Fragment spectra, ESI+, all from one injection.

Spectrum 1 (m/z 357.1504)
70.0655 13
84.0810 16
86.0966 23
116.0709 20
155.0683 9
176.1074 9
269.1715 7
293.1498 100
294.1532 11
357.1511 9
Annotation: Low-mass fragments fit 116.0709 C5H10NO2+, 86.0966 C5H12N+, 84.0810 C5H10N+, 70.0655 C4H8N+. Often a marker: 86.0966 (leucine or isoleucine immonium), 84.0810 (lysine or pipecolate immonium); isomers are possible. Observed at 145 s.

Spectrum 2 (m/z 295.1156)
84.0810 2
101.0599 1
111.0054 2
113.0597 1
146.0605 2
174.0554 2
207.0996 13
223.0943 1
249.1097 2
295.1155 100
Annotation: Neutral losses: CH2O2 to 249.1097. Low-mass fragments fit 113.0597 C6H9O2+, 101.0599 C5H9O2+, 84.0810 C5H10N+. Often a marker: 84.0810 (lysine or pipecolate immonium); isomers are possible. Observed at 144 s.

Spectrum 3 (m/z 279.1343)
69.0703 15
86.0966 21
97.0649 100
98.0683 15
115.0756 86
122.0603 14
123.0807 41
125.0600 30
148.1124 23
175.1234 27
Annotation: Tentative composition C14H19N2O4+. This ion alone may not settle the call. (p = 0.67). Observed at 146 s.
Fragment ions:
- 69.0703 = C5H9+
- 86.0966 = C5H12N+
- 97.0649 = C6H9O+
- 115.0756 = C6H11O2+
- 122.0603 = C7H8NO+
- 123.0807 = C8H11O+
- 125.0600 = C7H9O2+
- 148.1124 = C10H14N+
- 175.1234 = C11H15N2+

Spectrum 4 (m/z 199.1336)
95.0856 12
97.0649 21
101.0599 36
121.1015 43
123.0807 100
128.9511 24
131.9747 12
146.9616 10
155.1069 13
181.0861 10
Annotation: Ion C11H19O3+, likely [M+H]+ of C11H18O3; structure open. (p = 0.84). Observed at 143 s.
Fragment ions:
- 95.0856 = C7H11+
- 97.0649 = C6H9O+
- 101.0599 = C5H9O2+
- 121.1015 = C9H13+
- 123.0807 = C8H11O+
- 155.1069 = C9H15O2+

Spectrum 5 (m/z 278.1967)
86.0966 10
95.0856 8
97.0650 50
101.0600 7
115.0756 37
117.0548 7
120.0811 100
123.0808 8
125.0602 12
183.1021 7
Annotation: Tentative composition C13H28NO5+. A better scan would help confirm this. (p = 0.80). Observed at 142 s.
Fragment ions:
- 95.0856 = C7H11+
- 97.0650 = C6H9O+
- 101.0600 = C5H9O2+
- 115.0756 = C6H11O2+
- 117.0548 = C5H9O3+
- 123.0808 = C8H11O+
- 125.0602 = C7H9O2+
- 183.1021 = C10H15O3+

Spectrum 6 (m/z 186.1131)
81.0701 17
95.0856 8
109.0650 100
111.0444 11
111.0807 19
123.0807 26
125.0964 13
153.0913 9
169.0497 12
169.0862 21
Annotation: Tentative composition C9H16NO3+. (p = 0.81). Observed at 142 s.
Fragment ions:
- 81.0701 = C6H9+
- 95.0856 = C7H11+
- 109.0650 = C7H9O+
- 111.0444 = C6H7O2+
- 111.0807 = C7H11O+
- 123.0807 = C8H11O+
- 125.0964 = C8H13O+
- 169.0862 = C9H13O3+

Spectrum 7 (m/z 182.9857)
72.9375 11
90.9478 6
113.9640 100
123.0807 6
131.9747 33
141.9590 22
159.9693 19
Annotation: Reads as inorganic or metal-containing ion. (p = 0.80). Observed at 145 s.

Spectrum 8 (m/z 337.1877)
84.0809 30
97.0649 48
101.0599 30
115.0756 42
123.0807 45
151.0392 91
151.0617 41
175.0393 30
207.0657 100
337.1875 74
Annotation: [M+H]+ of C16H24N4O4; probably Sinapoylagmatine, COc1cc(C=CC(=O)NCCCCN=C(N)N)cc(OC)c1O or a near isomer. (p = 0.73). Observed at 146 s.
Fragment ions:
- 84.0809 = C5H10N+
- 97.0649 = C6H9O+
- 101.0599 = C5H9O2+
- 115.0756 = C6H11O2+
- 123.0807 = C8H11O+
- 151.0392 = C8H7O3+
- 151.0617 = C6H7N4O+
- 175.0393 = C10H7O3+
- 207.0657 = C11H11O4+
- 337.1875 = precursor

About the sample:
Organism or sample type: Mus musculus
Acquired on: Q Exactive
Study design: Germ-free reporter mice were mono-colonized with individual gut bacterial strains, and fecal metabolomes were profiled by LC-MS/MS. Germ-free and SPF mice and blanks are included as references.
This injection: treatment: mono-colonized with Bacteroides vulgatus; material: feces
Dataset: Mono-Colonized GF Reporter Mice
MassIVE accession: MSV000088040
